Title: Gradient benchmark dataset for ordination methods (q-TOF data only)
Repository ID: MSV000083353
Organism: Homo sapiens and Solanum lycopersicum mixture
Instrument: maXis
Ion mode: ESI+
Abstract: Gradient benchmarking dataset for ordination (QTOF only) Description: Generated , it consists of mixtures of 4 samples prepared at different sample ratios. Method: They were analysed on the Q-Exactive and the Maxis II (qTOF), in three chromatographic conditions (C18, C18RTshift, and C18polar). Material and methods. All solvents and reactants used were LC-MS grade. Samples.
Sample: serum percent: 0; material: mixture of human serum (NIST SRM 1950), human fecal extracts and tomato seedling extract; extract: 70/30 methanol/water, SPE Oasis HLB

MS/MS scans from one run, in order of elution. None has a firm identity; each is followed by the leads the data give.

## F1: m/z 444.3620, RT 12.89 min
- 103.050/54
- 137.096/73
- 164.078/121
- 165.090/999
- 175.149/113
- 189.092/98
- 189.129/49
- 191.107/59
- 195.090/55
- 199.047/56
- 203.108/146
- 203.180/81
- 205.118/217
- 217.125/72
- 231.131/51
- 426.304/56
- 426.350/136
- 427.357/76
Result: Mass differences fit H2O to 426.350. Fragments with one fitting formula: 137.096 C9H13O+, 103.050 C3H7N2O2+. No formula scored well. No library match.

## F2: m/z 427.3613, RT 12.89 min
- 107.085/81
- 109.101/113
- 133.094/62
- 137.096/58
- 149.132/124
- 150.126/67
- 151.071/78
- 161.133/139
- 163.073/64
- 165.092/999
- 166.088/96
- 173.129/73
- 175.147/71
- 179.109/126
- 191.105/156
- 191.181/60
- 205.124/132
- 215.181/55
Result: Fragments with one fitting formula: 161.133 C12H17+, 149.132 C11H17+, 137.096 C9H13O+, 109.101 C8H13+, 107.085 C8H11+. No formula scored well. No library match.

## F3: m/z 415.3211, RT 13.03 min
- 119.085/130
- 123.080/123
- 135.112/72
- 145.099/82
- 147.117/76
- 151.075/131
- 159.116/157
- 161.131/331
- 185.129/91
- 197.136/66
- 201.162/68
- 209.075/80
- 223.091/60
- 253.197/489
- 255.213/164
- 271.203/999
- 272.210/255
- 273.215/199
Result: Fragments: 161.131 C12H17+, 159.116 C12H15+, 151.075 C9H11O2+, 119.085 C9H11+. Ion C27H43O3+, likely [M+H]+ of C27H42O3; structure open. Some main peaks are unassigned, so the spectrum may be mixed.

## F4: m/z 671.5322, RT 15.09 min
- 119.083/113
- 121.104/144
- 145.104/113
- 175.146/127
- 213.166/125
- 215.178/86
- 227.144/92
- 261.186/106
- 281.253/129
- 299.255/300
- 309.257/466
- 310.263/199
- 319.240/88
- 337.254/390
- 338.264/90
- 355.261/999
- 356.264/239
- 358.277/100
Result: No formula scored well. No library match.
